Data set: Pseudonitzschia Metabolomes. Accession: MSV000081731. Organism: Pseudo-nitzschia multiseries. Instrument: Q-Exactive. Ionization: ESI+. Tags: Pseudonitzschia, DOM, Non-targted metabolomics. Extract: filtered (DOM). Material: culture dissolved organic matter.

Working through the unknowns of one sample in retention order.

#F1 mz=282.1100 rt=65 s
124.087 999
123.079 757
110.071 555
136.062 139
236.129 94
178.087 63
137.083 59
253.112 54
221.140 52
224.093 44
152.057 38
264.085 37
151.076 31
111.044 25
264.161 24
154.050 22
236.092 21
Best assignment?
By mass alone: 136.062 C5H6N5+, 124.087 C6H10N3+, 110.071 C5H8N3+. No formula scored well. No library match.

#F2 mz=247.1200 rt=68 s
247.119 999 precursor
202.098 168 C11H12N3O+ (CH3NO lost)
144.102 153
219.125 76 C11H15N4O+ (CO lost)
217.109 74 C11H13N4O+ (CH2O lost)
174.103 65 C10H12N3+ (C2H3NO2 lost)
161.129 37
160.087 23 C9H10N3+ (C3H5NO2 lost)
76.076 20 C3H10NO+ (C9H5N3O lost)
86.061 19 C4H8NO+ (C8H7N3O lost)
161.071 15 C9H9N2O+ (C3H6N2O lost)
189.114 9 C10H13N4+ (C2H2O2 lost)
98.060 8 C5H8NO+ (C7H7N3O lost)
201.128 8
95.049 8 C6H7O+ (C6H8N4O lost)
122.071 7 C6H8N3+ (C6H7NO2 lost)
229.156 7
229.108 7 C12H13N4O+ (H2O lost)
Which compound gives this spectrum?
C12H15N4O2+; most likely C12H14N4O2 as [M+H]+. No structure assigned. Confidence 0.81.

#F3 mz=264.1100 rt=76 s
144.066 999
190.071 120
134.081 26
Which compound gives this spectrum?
By mass alone: 144.066 C6H10NO3+. No formula scored well. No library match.

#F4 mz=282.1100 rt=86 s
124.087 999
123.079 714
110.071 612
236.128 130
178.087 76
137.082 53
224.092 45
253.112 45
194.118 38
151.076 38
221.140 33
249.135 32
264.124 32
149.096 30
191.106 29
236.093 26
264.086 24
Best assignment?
By mass alone: 124.087 C6H10N3+, 110.071 C5H8N3+. No formula scored well. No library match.

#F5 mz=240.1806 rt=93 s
195.123 999 C8H19O5+ (C2H7N lost)
89.060 494 C4H9O2+ (C6H17NO3 lost)
133.086 303
177.113 69 C8H17O4+ (C2H9NO lost)
151.097 65 C6H15O4+ (*OCCOCCOCCO)
107.070 54 C4H11O3+ (*OCCOCCO)
222.075 25
103.039 24
Which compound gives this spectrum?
Likely 3,6,9,12-Tetraoxatetradecan-1-ol, CCOCCOCCOCCOCCO (C10H22O5, [M+NH4]+). Likely class: Organooxygen compounds. Confidence 0.73.
Structure candidates for C10H22O5 [M+NH4]+, most likely first: 3,6,9,12-Tetraoxatetradecan-1-ol, CCOCCOCCOCCOCCO, p=73%; other, p=27%

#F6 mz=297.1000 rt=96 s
297.102 999 precursor
191.093 660 C9H11N4O+ (C3H6O2S lost)
163.098 569 C8H11N4+ (C4H6O3S lost)
154.044 338 C6H8N3S+ (C6H9NO3 lost)
122.071 337 C6H8N3+ (C6H9NO3S lost)
167.093 271 C7H11N4O+ (C5H6O2S lost)
265.130 201 C12H17N4O3+ (S lost)
197.086 149 C8H13N4S+ (C4H4O3 lost)
199.065 121 C7H11N4OS+ (C5H6O2 lost)
171.070 101 C6H11N4S+ (C6H6O3 lost)
152.028 75 C6H6N3S+ (C6H11NO3 lost)
139.098 64 C6H11N4+ (C6H6O3S lost)
279.095 63
269.108 57 C11H17N4O2S+ (CO lost)
81.045 51 C4H5N2+
99.044 50 C5H7O2+ (C7H10N4OS lost)
123.079 41
251.098 37
Best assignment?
Tentative composition C12H17N4O3S+. Confidence 0.59.

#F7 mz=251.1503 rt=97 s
251.150 999 precursor
223.156 506 C11H19N4O+ (CO lost)
122.071 284 C6H8N3+ (C6H11NO2 lost)
124.087 174 C6H10N3+ (C6H9NO2 lost)
123.079 137 C6H9N3+•
81.045 134 C4H5N2+ (C8H14N2O2 lost)
102.091 52 C5H12NO+ (C7H7N3O lost)
206.129 39 C11H16N3O+ (CH3NO lost)
222.961 33
178.134 23 C10H16N3+ (C2H3NO2 lost)
110.072 12
188.119 11
233.094 11
112.076 11
219.124 11
149.095 10
What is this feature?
C12H19N4O2+; most likely C12H18N4O2 as [M+H]+. No structure assigned. Likely class: Diazines. Confidence 0.74.
Structure candidates for C12H18N4O2 [M+H]+, most likely first: CC(=CCCO)N(C=O)Cc1cnc(C)nc1N, p=19%; CCC(=O)C(C)N(C=O)Cc1cnc(C)nc1N (in silico), p=9%; other, p=72%

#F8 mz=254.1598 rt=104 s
209.102 999 C8H17O6+ (C2H7N lost)
163.097 645 C7H15O4+ (C3H9NO2 lost)
236.092 452
191.091 341 C8H15O5+ (C2H9NO lost)
103.039 320 C4H7O3+ (C6H17NO3 lost)
236.055 318
87.044 292 C4H7O2+ (C6H17NO4 lost)
230.957 277
236.166 134
84.960 126
208.061 114
176.071 101
212.947 97
208.096 91
210.034 83
136.076 79
228.044 70
190.124 65
Annotation?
C10H24NO6+; most likely C10H20O6 as [M+NH4]+. No structure assigned. A better scan would help confirm this. Confidence 0.74.

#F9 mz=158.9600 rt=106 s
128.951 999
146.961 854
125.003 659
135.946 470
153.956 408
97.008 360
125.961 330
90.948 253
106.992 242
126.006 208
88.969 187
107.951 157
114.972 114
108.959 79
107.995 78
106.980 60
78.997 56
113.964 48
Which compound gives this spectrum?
Likely inorganic or metal-containing ion. Confidence 0.80.

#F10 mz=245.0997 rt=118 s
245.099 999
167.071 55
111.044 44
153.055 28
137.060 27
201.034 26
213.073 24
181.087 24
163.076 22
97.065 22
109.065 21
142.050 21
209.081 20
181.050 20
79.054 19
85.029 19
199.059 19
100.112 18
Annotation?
Neutral losses: CH4O to 213.073. By mass alone: 79.054 C6H7+. No formula scored well. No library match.

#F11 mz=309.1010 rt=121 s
309.102 999 precursor
122.071 887 C6H8N3+ (C7H9NO3S lost)
123.079 291 C6H9N3+•
291.097 61
81.045 59 C4H5N2+
163.097 58 C8H11N4+ (C5H6O3S lost)
291.134 57
150.067 33
164.106 33
162.092 23
264.082 22
110.071 20
281.109 19
220.092 19
Annotation?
Tentatively cycotiamine, CC(=C1CCOC(=O)S1)N(C=O)Cc1cnc(C)nc1N (C13H16N4O3S, [M+H]+). Confidence 0.52.
Structure candidates for C13H16N4O3S [M+H]+, most likely first: cycotiamine, CC(=C1CCOC(=O)S1)N(C=O)Cc1cnc(C)nc1N, p=52%; other, p=48%

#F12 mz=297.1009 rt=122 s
297.102 999 precursor
237.135 520 C11H17N4O2+ (COS lost)
279.092 316 C12H15N4O2S+ (H2O lost)
138.066 302 C6H8N3O+ (C6H9NO2S lost)
165.077 159 C7H9N4O+ (C5H8O2S lost)
99.068 129
200.049 127 C7H10N3O2S+ (C5H7NO lost)
122.072 122 C6H8N3+ (C6H9NO3S lost)
98.060 69 C5H8NO+ (C7H9N3O2S lost)
279.135 62
207.124 52 C10H15N4O+ (C2H2O2S lost)
140.082 50 C6H10N3O+ (C6H7NO2S lost)
155.028 44 C6H7N2OS+ (C6H10N2O2 lost)
123.055 43 C6H7N2O+ (C6H10N2O2S lost)
167.093 42 C7H11N4O+ (C5H6O2S lost)
139.098 40 C6H11N4+ (C6H6O3S lost)
112.022 39 C5H6NS+ (C7H11N3O3 lost)
81.045 38 C4H5N2+
Best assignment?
Tentative composition C12H17N4O3S+. A better scan would help confirm this. Confidence 0.50.

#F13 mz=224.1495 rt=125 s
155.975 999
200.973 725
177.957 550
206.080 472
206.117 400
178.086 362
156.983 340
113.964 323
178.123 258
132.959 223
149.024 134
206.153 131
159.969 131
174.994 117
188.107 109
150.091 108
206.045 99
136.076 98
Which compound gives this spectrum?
Tentative composition C9H22NO5+. Another ion of the same compound would help confirm this.

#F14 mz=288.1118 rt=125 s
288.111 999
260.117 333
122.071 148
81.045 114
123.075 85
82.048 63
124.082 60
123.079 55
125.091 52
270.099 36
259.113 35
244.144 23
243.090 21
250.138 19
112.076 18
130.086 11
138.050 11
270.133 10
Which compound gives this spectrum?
Neutral losses: CO to 260.117. By mass alone: 122.071 C6H8N3+, 112.076 C6H10NO+, 81.045 C4H5N2+. No formula scored well. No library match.

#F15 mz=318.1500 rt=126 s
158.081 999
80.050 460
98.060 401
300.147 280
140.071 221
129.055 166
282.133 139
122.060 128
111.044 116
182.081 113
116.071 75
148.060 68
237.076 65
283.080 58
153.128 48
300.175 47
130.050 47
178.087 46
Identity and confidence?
By mass alone: 158.081 C7H12NO3+, 140.071 C7H10NO2+, 129.055 C6H9O3+, 122.060 C7H8NO+, 116.071 C5H10NO2+, 98.060 C5H8NO+, 80.050 C5H6N+. No formula scored well. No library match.

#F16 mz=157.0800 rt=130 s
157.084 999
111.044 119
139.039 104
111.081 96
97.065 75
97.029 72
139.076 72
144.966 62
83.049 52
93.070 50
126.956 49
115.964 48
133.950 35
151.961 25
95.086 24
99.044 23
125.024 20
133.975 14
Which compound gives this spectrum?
By mass alone: 95.086 C7H11+, 93.070 C7H9+. No formula scored well. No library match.

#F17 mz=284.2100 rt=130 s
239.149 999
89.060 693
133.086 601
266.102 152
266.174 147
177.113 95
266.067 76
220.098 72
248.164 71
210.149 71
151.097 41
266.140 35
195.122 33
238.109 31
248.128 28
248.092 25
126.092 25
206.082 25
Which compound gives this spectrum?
No formula scored well. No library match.

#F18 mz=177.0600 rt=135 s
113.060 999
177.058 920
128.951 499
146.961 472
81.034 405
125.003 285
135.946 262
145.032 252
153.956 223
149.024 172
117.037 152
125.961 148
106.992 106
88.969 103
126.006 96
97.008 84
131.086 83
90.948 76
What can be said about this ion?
By mass alone: 131.086 C10H11+, 113.060 C6H9O2+. No formula scored well. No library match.

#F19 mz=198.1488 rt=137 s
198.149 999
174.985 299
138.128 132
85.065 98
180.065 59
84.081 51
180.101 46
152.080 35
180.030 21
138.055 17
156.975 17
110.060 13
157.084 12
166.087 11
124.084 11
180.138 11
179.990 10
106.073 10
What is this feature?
Composition C11H20NO2+; not identified further. A better scan would help confirm this.

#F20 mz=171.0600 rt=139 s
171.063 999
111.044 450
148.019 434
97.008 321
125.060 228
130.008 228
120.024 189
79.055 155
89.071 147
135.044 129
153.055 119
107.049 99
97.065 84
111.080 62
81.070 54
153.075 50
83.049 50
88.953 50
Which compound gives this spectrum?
By mass alone: 111.080 C7H11O+, 107.049 C7H7O+, 97.065 C6H9O+, 83.049 C5H7O+, 81.070 C6H9+, 79.055 C6H7+. No formula scored well. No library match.

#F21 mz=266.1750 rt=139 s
266.175 999 precursor
198.113 134 C10H16NO3+ (C5H8 lost)
167.082 54
248.091 37
124.076 35 C7H10NO+ (C8H14O2 lost)
180.138 30 C11H18NO+ (C4H6O2 lost)
111.044 29 C6H7O2+ (C9H17NO lost)
107.061 24
248.130 20
181.147 16
149.072 16
220.098 15
230.080 10
202.086 9
83.049 6 C5H7O+ (C10H17NO2 lost)
152.144 6 C10H18N+ (C5H6O3 lost)
188.071 5
234.114 5
What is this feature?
Tentative composition C15H24NO3+. Confidence 0.65.

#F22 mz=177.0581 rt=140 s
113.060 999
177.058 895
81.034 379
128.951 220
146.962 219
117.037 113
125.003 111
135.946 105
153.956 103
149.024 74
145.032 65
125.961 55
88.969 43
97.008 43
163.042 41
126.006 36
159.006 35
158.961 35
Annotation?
Neutral losses: C2H4O2 to 117.037. By mass alone: 113.060 C6H9O2+. Candidate ion formulas, none certain: C7H13O3S+ 0.24. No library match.

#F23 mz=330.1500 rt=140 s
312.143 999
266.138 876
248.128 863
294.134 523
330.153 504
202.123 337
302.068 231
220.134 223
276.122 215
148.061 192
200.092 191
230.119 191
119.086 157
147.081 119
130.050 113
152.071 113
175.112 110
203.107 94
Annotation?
By mass alone: 152.071 C8H10NO2+, 148.061 C5H10NO4+, 130.050 C5H8NO3+, 119.086 C9H11+. No formula scored well. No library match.

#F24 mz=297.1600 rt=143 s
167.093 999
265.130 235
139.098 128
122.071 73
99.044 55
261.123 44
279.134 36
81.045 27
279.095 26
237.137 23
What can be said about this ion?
By mass alone: 139.098 C6H11N4+, 122.071 C6H8N3+, 99.044 C5H7O2+. No formula scored well. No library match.

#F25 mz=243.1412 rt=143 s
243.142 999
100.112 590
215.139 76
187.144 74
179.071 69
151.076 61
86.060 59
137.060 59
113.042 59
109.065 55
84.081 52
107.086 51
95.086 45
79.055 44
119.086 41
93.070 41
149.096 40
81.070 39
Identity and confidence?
By mass alone: 109.065 C7H9O+, 107.086 C8H11+, 95.086 C7H11+, 93.070 C7H9+, 86.060 C4H8NO+, 84.081 C5H10N+, 81.070 C6H9+, 79.055 C6H7+. No formula scored well. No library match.
